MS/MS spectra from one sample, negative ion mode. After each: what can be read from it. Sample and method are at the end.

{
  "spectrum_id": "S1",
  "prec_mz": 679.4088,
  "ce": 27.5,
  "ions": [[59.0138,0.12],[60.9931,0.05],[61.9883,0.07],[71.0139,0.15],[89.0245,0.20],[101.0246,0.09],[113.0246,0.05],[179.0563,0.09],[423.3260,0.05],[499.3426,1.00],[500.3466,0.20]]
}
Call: By mass alone: 101.0246 C4H5O3-, 89.0245 C3H5O3-, 71.0139 C3H3O2-, 59.0138 C2H3O2-. Possible markers: 89.0245 (lactate). Candidate ion formulas, none certain: C36H60N2O8P-, score 0.20.

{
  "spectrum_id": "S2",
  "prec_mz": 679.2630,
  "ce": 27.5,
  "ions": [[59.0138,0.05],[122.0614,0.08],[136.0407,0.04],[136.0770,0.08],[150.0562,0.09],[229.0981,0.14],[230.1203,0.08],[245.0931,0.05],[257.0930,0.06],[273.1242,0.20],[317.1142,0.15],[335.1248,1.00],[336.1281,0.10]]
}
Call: By mass alone: 136.0770 C8H10NO-, 122.0614 C7H8NO-.

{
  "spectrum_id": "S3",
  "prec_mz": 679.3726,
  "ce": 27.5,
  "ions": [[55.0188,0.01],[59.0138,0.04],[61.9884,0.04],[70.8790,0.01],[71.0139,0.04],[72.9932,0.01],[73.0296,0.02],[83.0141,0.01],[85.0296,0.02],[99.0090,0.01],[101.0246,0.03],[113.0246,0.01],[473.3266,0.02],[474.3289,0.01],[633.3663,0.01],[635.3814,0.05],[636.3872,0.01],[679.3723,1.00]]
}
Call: By mass alone: 113.0246 C5H5O3-, 101.0246 C4H5O3-, 99.0090 C4H3O3-, 85.0296 C4H5O2-, 83.0141 C4H3O2-, 73.0296 C3H5O2-, 72.9932 C2HO3-, 71.0139 C3H3O2-, 59.0138 C2H3O2-, 55.0188 C3H3O-. Possible markers: 113.0246 (hexuronic acid or hexose fragment).

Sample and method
Study organism: Ziziphus jujuba
MS platform: Q Exactive
Data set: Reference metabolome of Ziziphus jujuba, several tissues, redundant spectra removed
